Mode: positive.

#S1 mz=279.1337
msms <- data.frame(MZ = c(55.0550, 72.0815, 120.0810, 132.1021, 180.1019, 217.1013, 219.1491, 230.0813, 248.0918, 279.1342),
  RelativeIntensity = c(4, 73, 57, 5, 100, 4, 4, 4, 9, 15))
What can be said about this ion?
Likely formula C14H18N2O4 ([M+H]+, ion C14H19N2O4+). Class: Carboxylic acids and derivatives. Eluted at 191 s.
Peaks:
  m/z 72.0815 C4H10N+
  m/z 120.0810 C8H10N+
  m/z 132.1021 C6H14NO2+
  m/z 180.1019 C10H14NO2+
  m/z 248.0918 C13H14NO4+
  m/z 279.1342 precursor

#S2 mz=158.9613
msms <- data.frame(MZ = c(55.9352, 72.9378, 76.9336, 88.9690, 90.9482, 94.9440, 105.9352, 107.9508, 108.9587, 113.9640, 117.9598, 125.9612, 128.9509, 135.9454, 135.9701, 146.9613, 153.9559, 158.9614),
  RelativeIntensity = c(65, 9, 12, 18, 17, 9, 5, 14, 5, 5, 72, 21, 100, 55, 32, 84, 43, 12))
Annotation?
Likely inorganic or metal-containing ion. Eluted at 192 s.

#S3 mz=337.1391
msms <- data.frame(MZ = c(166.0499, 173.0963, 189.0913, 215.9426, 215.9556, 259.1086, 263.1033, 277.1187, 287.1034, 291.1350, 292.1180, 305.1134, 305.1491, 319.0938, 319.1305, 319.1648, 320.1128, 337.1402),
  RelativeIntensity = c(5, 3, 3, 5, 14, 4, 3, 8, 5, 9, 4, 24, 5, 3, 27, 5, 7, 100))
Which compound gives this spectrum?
Ion formula probably C16H21N2O6+. Eluted at 192 s.
Peaks:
  m/z 166.0499 C8H8NO3+
  m/z 173.0963 C12H13O+
  m/z 189.0913 C12H13O2+
  m/z 259.1086 C14H15N2O3+
  m/z 263.1033 C13H15N2O4+
  m/z 277.1187 C14H17N2O4+
  m/z 287.1034 C15H15N2O4+
  m/z 291.1350 C15H19N2O4+
  m/z 292.1180 C15H18NO5+
  m/z 305.1134 C15H17N2O5+
  m/z 319.1305 C16H19N2O5+
  m/z 320.1128 C16H18NO6+
  m/z 337.1402 precursor

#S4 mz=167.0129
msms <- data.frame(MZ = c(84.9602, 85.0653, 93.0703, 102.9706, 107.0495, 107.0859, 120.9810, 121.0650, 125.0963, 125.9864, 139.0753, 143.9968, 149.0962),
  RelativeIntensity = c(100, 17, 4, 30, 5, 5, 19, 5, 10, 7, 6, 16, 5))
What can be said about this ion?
Likely inorganic or metal-containing ion. Eluted at 193 s.

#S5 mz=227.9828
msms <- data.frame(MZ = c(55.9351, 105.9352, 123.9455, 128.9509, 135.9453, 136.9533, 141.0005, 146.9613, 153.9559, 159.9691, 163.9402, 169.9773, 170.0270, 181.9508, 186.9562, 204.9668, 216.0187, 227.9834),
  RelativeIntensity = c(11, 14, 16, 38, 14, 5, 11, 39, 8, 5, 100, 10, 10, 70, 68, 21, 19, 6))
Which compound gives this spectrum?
Likely inorganic or metal-containing ion. Eluted at 193 s.

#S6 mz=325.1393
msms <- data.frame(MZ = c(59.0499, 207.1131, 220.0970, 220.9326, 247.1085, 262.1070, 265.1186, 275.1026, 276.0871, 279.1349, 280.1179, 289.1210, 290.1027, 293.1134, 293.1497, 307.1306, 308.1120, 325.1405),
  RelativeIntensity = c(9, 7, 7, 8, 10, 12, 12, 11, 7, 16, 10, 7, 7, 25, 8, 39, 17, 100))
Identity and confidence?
Composition C15H21N2O6+; not identified further. This scan alone may not settle the call. Eluted at 194 s.
Peaks:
  m/z 59.0499 C3H7O+
  m/z 207.1131 C11H15N2O2+
  m/z 220.0970 C12H14NO3+
  m/z 247.1085 C13H15N2O3+
  m/z 262.1070 C14H16NO4+
  m/z 265.1186 C13H17N2O4+
  m/z 275.1026 C14H15N2O4+
  m/z 276.0871 C14H14NO5+
  m/z 279.1349 C14H19N2O4+
  m/z 280.1179 C14H18NO5+
  m/z 290.1027 C15H16NO5+
  m/z 293.1134 C14H17N2O5+
  m/z 325.1405 precursor

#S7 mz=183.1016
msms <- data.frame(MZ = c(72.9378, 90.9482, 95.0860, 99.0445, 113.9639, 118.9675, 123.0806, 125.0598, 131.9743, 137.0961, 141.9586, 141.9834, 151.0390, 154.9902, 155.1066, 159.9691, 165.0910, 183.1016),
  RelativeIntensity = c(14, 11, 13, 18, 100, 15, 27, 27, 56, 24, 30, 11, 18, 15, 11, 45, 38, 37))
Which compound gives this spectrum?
Likely formula C10H14O3 ([M+H]+, ion C10H15O3+). Some main peaks are unassigned, so the spectrum may be mixed. Eluted at 194 s.

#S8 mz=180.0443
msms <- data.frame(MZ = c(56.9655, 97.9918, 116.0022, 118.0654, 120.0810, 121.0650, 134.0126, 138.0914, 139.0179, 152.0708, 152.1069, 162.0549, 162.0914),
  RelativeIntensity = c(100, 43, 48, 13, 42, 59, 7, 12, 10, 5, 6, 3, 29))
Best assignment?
Reads as calcium adduct ion (CaC6H10N3O+). Eluted at 196 s.

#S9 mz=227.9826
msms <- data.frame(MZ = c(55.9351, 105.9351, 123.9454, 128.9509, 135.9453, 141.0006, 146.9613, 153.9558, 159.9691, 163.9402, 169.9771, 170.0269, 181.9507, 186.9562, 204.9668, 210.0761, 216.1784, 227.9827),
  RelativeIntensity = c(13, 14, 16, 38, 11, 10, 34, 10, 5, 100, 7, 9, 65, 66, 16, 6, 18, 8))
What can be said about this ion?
Likely inorganic or metal-containing ion. Eluted at 198 s.

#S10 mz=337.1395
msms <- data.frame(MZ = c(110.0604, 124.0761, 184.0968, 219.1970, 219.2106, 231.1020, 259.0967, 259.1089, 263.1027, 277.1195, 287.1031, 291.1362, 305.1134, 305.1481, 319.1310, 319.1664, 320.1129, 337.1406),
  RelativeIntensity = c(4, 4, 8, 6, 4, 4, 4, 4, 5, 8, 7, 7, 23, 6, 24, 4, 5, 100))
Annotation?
Composition C16H21N2O6+; not identified further. Eluted at 199 s.
Peaks:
  m/z 110.0604 C6H8NO+
  m/z 124.0761 C7H10NO+
  m/z 184.0968 C9H14NO3+
  m/z 231.1020 C14H15O3+
  m/z 259.0967 C15H15O4+
  m/z 259.1089 C14H15N2O3+
  m/z 263.1027 C13H15N2O4+
  m/z 277.1195 C14H17N2O4+
  m/z 287.1031 C15H15N2O4+
  m/z 305.1134 C15H17N2O5+
  m/z 320.1129 C16H18NO6+
  m/z 337.1406 precursor

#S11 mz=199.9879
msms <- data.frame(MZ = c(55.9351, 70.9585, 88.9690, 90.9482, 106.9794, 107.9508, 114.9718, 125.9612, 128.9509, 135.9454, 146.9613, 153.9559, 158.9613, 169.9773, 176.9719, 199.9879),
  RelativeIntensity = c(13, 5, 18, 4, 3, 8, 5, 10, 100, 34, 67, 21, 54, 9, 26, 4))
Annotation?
Likely inorganic or metal-containing ion. Eluted at 199 s.

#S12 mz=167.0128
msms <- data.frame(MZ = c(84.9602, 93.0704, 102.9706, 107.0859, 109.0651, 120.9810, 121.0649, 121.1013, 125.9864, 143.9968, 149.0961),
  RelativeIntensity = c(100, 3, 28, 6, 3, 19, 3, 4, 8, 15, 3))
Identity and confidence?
Likely inorganic or metal-containing ion. Eluted at 200 s.

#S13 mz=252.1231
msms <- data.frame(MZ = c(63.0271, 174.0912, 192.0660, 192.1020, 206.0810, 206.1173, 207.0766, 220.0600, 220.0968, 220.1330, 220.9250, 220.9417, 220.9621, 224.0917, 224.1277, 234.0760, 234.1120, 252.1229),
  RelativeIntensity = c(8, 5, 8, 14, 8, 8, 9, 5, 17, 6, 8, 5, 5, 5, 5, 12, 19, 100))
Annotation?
Likely formula C13H17NO4 ([M+H]+, ion C13H18NO4+). Eluted at 204 s.
Peaks:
  m/z 174.0912 C11H12NO+
  m/z 192.0660 C10H10NO3+
  m/z 192.1020 C11H14NO2+
  m/z 206.0810 C11H12NO3+
  m/z 206.1173 C12H16NO2+
  m/z 220.0968 C12H14NO3+
  m/z 224.0917 C11H14NO4+
  m/z 224.1277 C12H18NO3+
  m/z 252.1229 precursor

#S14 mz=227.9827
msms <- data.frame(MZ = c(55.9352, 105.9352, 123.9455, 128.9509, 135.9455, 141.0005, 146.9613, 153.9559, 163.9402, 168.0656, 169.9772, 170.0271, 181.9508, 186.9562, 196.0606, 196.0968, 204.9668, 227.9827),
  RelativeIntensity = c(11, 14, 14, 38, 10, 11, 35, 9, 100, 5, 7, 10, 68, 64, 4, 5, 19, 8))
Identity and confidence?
Likely inorganic or metal-containing ion. Eluted at 204 s.

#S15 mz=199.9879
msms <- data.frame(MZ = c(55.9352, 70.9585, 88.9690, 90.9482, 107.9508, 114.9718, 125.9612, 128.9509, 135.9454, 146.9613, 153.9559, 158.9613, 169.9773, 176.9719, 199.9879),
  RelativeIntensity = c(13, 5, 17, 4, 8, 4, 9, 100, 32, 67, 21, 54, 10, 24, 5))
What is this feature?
Likely inorganic or metal-containing ion. Eluted at 205 s.

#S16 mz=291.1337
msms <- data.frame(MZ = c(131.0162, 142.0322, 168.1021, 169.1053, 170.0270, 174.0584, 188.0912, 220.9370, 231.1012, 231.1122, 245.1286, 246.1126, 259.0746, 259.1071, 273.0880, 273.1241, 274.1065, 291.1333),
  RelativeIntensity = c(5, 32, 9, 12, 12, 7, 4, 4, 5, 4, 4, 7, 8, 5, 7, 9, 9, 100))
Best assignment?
Composition C15H19N2O4+; not identified further. This scan alone may not settle the call. Eluted at 206 s.

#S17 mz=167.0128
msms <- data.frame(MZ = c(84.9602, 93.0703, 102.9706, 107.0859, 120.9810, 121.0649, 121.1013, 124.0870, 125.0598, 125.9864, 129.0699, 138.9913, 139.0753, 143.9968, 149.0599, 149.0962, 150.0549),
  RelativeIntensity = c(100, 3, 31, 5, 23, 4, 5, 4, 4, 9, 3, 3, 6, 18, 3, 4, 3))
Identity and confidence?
Likely inorganic or metal-containing ion. Eluted at 207 s.

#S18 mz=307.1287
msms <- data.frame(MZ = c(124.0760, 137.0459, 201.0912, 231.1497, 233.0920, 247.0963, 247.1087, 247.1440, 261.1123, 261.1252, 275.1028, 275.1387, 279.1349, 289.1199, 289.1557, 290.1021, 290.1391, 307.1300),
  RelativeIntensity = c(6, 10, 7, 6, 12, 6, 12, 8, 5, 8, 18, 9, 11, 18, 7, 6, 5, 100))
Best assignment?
Composition C15H19N2O5+; not identified further. Eluted at 208 s.
Peaks:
  m/z 124.0760 C7H10NO+
  m/z 201.0912 C13H13O2+
  m/z 233.0920 C12H13N2O3+
  m/z 247.0963 C14H15O4+
  m/z 247.1087 C13H15N2O3+
  m/z 275.1028 C14H15N2O4+
  m/z 279.1349 C14H19N2O4+
  m/z 290.1021 C15H16NO5+
  m/z 307.1300 precursor

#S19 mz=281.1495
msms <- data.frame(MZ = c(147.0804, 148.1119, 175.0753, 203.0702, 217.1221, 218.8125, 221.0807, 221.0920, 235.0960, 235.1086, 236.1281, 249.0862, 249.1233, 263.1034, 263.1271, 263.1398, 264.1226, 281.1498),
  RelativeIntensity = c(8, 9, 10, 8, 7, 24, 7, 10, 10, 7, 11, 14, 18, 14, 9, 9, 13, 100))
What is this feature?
Ion formula probably C14H21N2O4+. This scan alone may not settle the call. Eluted at 208 s.
Peaks:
  m/z 147.0804 C10H11O+
  m/z 148.1119 C10H14N+
  m/z 175.0753 C11H11O2+
  m/z 203.0702 C12H11O3+
  m/z 221.0807 C12H13O4+
  m/z 221.0920 C11H13N2O3+
  m/z 235.0960 C13H15O4+
  m/z 235.1086 C12H15N2O3+
  m/z 236.1281 C13H18NO3+
  m/z 249.1233 C13H17N2O3+
  m/z 263.1398 C14H19N2O3+
  m/z 264.1226 C14H18NO4+
  m/z 281.1498 precursor

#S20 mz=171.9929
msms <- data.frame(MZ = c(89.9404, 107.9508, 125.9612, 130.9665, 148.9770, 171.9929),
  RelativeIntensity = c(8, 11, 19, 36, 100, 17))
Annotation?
Likely inorganic or metal-containing ion. Eluted at 208 s.

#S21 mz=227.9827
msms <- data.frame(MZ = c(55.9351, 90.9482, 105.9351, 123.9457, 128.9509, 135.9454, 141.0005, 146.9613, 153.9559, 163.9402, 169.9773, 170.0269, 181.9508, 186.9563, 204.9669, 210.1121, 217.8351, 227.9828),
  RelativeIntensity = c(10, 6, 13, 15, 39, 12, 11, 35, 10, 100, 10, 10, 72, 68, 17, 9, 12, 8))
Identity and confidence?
Likely inorganic or metal-containing ion. Eluted at 212 s.

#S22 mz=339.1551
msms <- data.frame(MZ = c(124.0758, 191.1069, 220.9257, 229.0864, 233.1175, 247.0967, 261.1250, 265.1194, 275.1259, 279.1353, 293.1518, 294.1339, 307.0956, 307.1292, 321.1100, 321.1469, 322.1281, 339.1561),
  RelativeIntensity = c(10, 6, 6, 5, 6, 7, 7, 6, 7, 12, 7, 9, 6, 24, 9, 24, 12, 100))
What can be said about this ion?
Ion formula probably C16H23N2O6+. Eluted at 215 s.
Peaks:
  m/z 124.0758 C7H10NO+
  m/z 191.1069 C12H15O2+
  m/z 229.0864 C14H13O3+
  m/z 233.1175 C14H17O3+
  m/z 247.0967 C14H15O4+
  m/z 265.1194 C13H17N2O4+
  m/z 279.1353 C14H19N2O4+
  m/z 294.1339 C15H20NO5+
  m/z 307.1292 C15H19N2O5+
  m/z 339.1561 precursor

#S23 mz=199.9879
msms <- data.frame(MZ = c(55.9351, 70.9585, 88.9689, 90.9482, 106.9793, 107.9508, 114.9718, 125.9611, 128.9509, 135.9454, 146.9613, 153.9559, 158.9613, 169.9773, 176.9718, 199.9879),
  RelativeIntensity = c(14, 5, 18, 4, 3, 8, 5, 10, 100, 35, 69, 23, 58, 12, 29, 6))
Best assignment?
Likely inorganic or metal-containing ion. Eluted at 217 s.

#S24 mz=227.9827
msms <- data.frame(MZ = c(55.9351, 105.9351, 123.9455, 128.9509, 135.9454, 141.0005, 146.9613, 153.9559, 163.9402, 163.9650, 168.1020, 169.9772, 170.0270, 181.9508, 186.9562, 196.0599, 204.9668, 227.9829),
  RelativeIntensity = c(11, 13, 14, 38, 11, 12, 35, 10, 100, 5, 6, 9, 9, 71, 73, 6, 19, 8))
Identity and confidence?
Likely inorganic or metal-containing ion. Eluted at 218 s.

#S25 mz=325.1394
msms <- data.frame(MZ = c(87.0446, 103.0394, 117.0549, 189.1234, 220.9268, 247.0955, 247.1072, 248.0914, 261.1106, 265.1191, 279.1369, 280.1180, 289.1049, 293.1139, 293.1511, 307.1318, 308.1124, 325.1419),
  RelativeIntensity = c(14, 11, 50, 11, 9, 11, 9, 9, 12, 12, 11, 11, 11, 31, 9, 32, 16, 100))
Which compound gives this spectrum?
Ion formula probably C15H21N2O6+. This scan alone may not settle the call. Eluted at 220 s.
Peaks:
  m/z 87.0446 C4H7O2+
  m/z 103.0394 C4H7O3+
  m/z 117.0549 C5H9O3+
  m/z 189.1234 C8H17N2O3+
  m/z 248.0914 C13H14NO4+
  m/z 265.1191 C13H17N2O4+
  m/z 280.1180 C14H18NO5+
  m/z 293.1139 C14H17N2O5+
  m/z 325.1419 precursor

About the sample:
Study organism: Synechococcus and Environmental
MS platform: Q-Exactive HF
Preparation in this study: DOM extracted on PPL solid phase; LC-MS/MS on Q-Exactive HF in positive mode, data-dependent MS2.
Method: Q-Exactive HF, positive mode, MS2
Data set: InterLab DOM Comparison Lab 8 - Raw and mzML files
